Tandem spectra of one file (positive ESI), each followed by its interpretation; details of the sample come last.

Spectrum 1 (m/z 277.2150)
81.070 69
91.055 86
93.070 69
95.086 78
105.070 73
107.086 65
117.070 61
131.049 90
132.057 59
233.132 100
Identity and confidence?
By mass alone: 117.070 C9H9+, 107.086 C8H11+, 105.070 C8H9+, 95.086 C7H11+, 93.070 C7H9+, 91.055 C7H7+, 81.070 C6H9+. Possible markers: 91.055 (benzyl or tropylium). Formula: undetermined. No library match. Retention 4.4 min.

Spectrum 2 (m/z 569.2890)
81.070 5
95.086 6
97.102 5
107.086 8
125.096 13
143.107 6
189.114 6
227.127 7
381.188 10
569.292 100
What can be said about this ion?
By mass alone: 143.107 C8H15O2+, 125.096 C8H13O+, 107.086 C8H11+, 97.102 C7H13+, 95.086 C7H11+, 81.070 C6H9+. Formula: undetermined. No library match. Retention 4.5 min.

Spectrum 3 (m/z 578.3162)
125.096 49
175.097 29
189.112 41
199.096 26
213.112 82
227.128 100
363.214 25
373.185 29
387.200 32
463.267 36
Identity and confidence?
Best ion formula, uncertain: C27H48NO12+. Retention 4.4 min.
Peak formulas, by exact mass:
125.096: C8H13O+
175.097: C8H15O4+
189.112: C9H17O4+
199.096: C10H15O4+
213.112: C11H17O4+
227.128: C12H19O4+
373.185: C18H29O8+
387.200: C19H31O8+

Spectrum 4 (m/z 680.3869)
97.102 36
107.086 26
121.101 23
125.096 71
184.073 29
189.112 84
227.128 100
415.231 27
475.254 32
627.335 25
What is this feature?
Best ion formula, uncertain: C32H58NO14+. Retention 4.5 min.
Peak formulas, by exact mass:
97.102: C7H13+
107.086: C8H11+
121.101: C9H13+
125.096: C8H13O+
184.073: C9H12O4+•
189.112: C9H17O4+
227.128: C12H19O4+
475.254: C23H39O10+

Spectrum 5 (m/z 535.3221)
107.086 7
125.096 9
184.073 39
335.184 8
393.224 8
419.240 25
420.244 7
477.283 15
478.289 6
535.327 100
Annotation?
By mass alone: 125.096 C8H13O+, 107.086 C8H11+. Formula: undetermined. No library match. Retention 4.2 min.

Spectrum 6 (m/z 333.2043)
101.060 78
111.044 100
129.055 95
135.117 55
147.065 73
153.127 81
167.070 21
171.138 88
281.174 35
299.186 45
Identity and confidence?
By mass alone: 135.117 C10H15+, 129.055 C6H9O3+, 111.044 C6H7O2+, 101.060 C5H9O2+. Formula candidates: C20H29O4+ (score 0.34, explains 88%). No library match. Retention 4.3 min.

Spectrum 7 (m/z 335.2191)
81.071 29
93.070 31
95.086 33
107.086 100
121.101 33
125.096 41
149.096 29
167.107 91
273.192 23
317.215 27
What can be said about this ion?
By mass alone: 125.096 C8H13O+, 121.101 C9H13+, 107.086 C8H11+, 95.086 C7H11+, 93.070 C7H9+, 81.071 C6H9+. Formula: undetermined. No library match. Retention 4.4 min.

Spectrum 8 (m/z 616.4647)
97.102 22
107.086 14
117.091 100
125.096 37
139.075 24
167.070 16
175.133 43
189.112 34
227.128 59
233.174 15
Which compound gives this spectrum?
Likely PPG (10), CC(O)COC(C)COC(C)COC(C)COC(C)COC(C)COC(C)COC(C)COC(C)COC(C)CO or a close isomer (C30H62O11, [M+NH4]+). This scan alone may not settle the call. Confidence 0.76. Retention 4.5 min.
Peak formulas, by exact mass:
97.102: C7H13+
107.086: C8H11+
117.091: C6H13O2+
125.096: C8H13O+
139.075: C8H11O2+
167.070: C9H11O3+
175.133: C9H19O3+
189.112: C9H17O4+
227.128: C12H19O4+
233.174: C12H25O4+
Chance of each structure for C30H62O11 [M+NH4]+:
0.38 PPG (10), CC(O)COC(C)COC(C)COC(C)COC(C)COC(C)COC(C)COC(C)COC(C)COC(C)CO
0.04 CC(O)COC(C)COC(C)COC(C)COC(C)COCC(C)OCC(C)OCC(C)OCC(C)OCC(C)O
0.58 not listed

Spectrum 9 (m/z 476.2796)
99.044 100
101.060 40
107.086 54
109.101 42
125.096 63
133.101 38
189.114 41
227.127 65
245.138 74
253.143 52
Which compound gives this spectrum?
By mass alone: 133.101 C10H13+, 125.096 C8H13O+, 109.101 C8H13+, 107.086 C8H11+, 101.060 C5H9O2+, 99.044 C5H7O2+. Formula: undetermined. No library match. Retention 4.5 min.

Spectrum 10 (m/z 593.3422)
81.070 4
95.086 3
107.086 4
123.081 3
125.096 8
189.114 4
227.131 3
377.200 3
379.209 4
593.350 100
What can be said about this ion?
By mass alone: 125.096 C8H13O+, 123.081 C8H11O+, 107.086 C8H11+, 95.086 C7H11+, 81.070 C6H9+. Formula: undetermined. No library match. Retention 4.4 min.

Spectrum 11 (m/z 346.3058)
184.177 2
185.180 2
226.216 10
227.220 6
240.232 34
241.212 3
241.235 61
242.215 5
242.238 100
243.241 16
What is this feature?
Best ion formula, uncertain: C18H40N3O3+. This ion alone may not settle the call. Retention 4.4 min.

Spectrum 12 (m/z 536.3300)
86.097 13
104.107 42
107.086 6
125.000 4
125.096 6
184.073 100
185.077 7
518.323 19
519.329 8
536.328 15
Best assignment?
By mass alone: 125.096 C8H13O+, 107.086 C8H11+, 104.107 C5H14NO+, 86.097 C5H12N+. Possible markers: 104.107 (choline). Formula: undetermined. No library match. Retention 4.4 min.

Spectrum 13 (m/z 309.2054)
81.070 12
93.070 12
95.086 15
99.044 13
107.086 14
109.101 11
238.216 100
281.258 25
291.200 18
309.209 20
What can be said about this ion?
Best ion formula, uncertain: C18H29O4+. Some main peaks are unassigned, so the spectrum may be mixed. Retention 4.4 min.

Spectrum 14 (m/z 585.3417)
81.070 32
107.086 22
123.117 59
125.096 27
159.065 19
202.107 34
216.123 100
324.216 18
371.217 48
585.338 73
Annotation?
By mass alone: 125.096 C8H13O+, 123.117 C9H15+, 107.086 C8H11+, 81.070 C6H9+. Formula: undetermined. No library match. Retention 4.5 min.

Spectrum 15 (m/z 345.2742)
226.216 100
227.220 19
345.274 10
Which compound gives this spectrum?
Likely CCCCCCCCCCCC(=O)NCCN(CCO)CC(=O)O or a close isomer (C18H36N2O4, [M+H]+). Confidence 0.70. Retention 4.2 min.
Peak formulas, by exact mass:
226.216: C14H28NO+
345.274: precursor
Chance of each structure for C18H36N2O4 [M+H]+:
0.70 CCCCCCCCCCCC(=O)NCCN(CCO)CC(=O)O
0.30 not listed

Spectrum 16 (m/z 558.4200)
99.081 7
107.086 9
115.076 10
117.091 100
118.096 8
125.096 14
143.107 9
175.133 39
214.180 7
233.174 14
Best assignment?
Likely PPG (9), CC(O)COC(C)COC(C)COC(C)COC(C)COC(C)COC(C)COC(C)COC(C)CO (C27H56O10, [M+NH4]+). Confidence 0.82. Retention 4.2 min.
Peak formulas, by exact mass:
99.081: C6H11O+
107.086: C8H11+
115.076: C6H11O2+
117.091: C6H13O2+
125.096: C8H13O+
143.107: C8H15O2+
175.133: C9H19O3+
214.180: C12H24NO2+
233.174: C12H25O4+
Chance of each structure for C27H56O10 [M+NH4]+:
0.82 PPG (9), CC(O)COC(C)COC(C)COC(C)COC(C)COC(C)COC(C)COC(C)COC(C)CO
0.18 not listed

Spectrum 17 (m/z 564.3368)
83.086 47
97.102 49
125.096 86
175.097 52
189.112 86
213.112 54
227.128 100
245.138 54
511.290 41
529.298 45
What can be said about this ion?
Best ion formula, uncertain: C27H50NO11+. Retention 4.5 min.
Peak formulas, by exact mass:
83.086: C6H11+
97.102: C7H13+
125.096: C8H13O+
175.097: C8H15O4+
189.112: C9H17O4+
213.112: C11H17O4+
227.128: C12H19O4+
245.138: C12H21O5+
511.290: C27H43O9+ loss of 2 H2O + NH3

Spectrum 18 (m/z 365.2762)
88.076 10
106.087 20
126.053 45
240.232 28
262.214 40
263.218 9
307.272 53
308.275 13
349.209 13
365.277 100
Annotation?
Likely Lauramidopropyl betaine, CCCCCCCCCCCC(=O)NCCC[N+](C)(C)CC(=O)[O-] or a close isomer (C19H38N2O3, [M+Na]+). Confidence 0.81. Retention 4.5 min.
Peak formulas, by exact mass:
88.076: C4H10NO+
106.087: C4H12NO2+
126.053: C4H9NNaO2+
240.232: C15H30NO+
262.214: C15H29NNaO+
307.272: C17H36N2NaO+ loss of C2H2O2
365.277: precursor
Chance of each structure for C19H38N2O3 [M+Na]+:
0.81 Lauramidopropyl betaine, CCCCCCCCCCCC(=O)NCCC[N+](C)(C)CC(=O)[O-]
0.19 not listed

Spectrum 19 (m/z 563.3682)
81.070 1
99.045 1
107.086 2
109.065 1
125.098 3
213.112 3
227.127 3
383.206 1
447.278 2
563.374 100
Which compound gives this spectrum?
By mass alone: 109.065 C7H9O+, 107.086 C8H11+, 81.070 C6H9+. Formula: undetermined. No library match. Retention 4.2 min.

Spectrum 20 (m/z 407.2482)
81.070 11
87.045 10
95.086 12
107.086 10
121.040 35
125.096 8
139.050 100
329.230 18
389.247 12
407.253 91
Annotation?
By mass alone: 139.050 C6H7N2O2+, 125.096 C8H13O+, 107.086 C8H11+, 95.086 C7H11+, 87.045 C4H7O2+, 81.070 C6H9+. Formula: undetermined. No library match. Retention 4.4 min.

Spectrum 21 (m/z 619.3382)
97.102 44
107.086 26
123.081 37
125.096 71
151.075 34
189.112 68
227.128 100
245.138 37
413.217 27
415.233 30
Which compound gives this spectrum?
By mass alone: 125.096 C8H13O+, 123.081 C8H11O+, 107.086 C8H11+, 97.102 C7H13+. Formula: undetermined. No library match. Retention 4.4 min.

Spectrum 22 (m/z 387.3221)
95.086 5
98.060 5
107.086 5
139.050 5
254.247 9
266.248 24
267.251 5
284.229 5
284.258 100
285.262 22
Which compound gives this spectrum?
Ion C21H43N2O4+, likely [M+H]+ of C21H42N2O4; structure open. Class: Carboxylic acids and derivatives. Confidence 0.79. Retention 4.5 min.
Peak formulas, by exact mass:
95.086: C7H11+
98.060: C5H8NO+
107.086: C8H11+
139.050: C6H7N2O2+
254.247: C16H32NO+
266.248: C17H32NO+
284.258: C17H34NO2+
Chance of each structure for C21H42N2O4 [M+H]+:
0.07 CCCCCCCCCCCC(O)CC(=O)NCCC[N+](C)(C)CC(=O)[O-] (in silico)
0.03 C[N+](C)(CCCNC(=O)CCCCCCCCCCCCCO)CC(=O)[O-] (in silico)
0.90 not listed

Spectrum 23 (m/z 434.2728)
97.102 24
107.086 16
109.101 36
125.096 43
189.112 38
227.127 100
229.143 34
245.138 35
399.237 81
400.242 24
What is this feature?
Ion C21H40NO8+, likely [M+NH4]+ of C21H36O8; structure open. Confidence 0.98. Retention 4.4 min.
Peak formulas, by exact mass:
97.102: C7H13+
107.086: C8H11+
109.101: C8H13+
125.096: C8H13O+
189.112: C9H17O4+
227.127: C12H19O4+
229.143: C12H21O4+
245.138: C12H21O5+
399.237: C21H35O7+ loss of H2O + NH3

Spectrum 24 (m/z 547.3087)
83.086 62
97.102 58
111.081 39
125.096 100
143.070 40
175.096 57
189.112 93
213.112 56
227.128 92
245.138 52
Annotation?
Best ion formula, uncertain: C27H47O11+. Retention 4.5 min.
Peak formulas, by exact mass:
83.086: C6H11+
97.102: C7H13+
111.081: C7H11O+
125.096: C8H13O+
143.070: C7H11O3+
175.096: C8H15O4+
189.112: C9H17O4+
213.112: C11H17O4+
227.128: C12H19O4+
245.138: C12H21O5+

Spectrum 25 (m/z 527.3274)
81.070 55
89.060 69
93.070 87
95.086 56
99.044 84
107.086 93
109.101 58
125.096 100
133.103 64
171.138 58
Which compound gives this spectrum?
By mass alone: 125.096 C8H13O+, 109.101 C8H13+, 107.086 C8H11+, 99.044 C5H7O2+, 95.086 C7H11+, 93.070 C7H9+, 89.060 C4H9O2+, 81.070 C6H9+. Possible markers: 89.060 (polyethylene glycol unit). Formula: undetermined. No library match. Retention 4.4 min.

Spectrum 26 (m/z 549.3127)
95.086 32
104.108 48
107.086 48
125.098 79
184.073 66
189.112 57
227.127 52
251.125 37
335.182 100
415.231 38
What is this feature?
By mass alone: 107.086 C8H11+, 95.086 C7H11+. Formula: undetermined. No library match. Retention 4.2 min.

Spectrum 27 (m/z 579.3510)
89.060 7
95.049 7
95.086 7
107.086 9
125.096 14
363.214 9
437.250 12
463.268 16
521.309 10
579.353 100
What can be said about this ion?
Best ion formula, uncertain: C32H51O9+. This scan alone may not settle the call. Confidence 0.77. Retention 4.3 min.
Peak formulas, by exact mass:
95.049: C6H7O+
95.086: C7H11+
107.086: C8H11+
125.096: C8H13O+
463.268: C26H39O7+
579.353: precursor

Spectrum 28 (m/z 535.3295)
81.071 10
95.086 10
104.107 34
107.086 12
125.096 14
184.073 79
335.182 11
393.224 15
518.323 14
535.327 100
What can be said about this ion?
By mass alone: 125.096 C8H13O+, 107.086 C8H11+, 104.107 C5H14NO+, 95.086 C7H11+, 81.071 C6H9+. Possible markers: 104.107 (choline). Formula: undetermined. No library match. Retention 4.5 min.

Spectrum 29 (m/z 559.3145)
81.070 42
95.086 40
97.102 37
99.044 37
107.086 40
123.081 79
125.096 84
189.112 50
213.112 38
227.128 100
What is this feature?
By mass alone: 125.096 C8H13O+, 123.081 C8H11O+, 107.086 C8H11+, 99.044 C5H7O2+, 97.102 C7H13+, 95.086 C7H11+, 81.070 C6H9+. Formula candidates: C32H44N2NaO5+ (score 0.12, explains 92%); C28H48ClN2O7+ (score 0.08, explains 92%). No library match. Retention 4.5 min.

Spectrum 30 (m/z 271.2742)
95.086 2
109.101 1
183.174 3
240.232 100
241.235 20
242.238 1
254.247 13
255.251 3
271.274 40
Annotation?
[M+H]+ of C16H34N2O; a weak lead is N-[3-(methylamino)propyl]dodecanamide, CCCCCCCCCCCC(=O)NCCCNC or something close to it. Confidence 0.66. Retention 4.5 min.
Peak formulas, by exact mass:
240.232: C15H30NO+ loss of CH5N
254.247: C16H32NO+ loss of NH3
271.274: precursor
Chance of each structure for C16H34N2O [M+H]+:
0.66 N-[3-(methylamino)propyl]dodecanamide, CCCCCCCCCCCC(=O)NCCCNC
0.34 not listed

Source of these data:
Organism: Homo sapiens
Instrument: Q Exactive
Preparation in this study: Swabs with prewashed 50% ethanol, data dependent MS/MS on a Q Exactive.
Extract: 50% ethanol swab
Material: skin or object surface swab
Project: MS Group 4 Person 4.1 through 4.4
MassIVE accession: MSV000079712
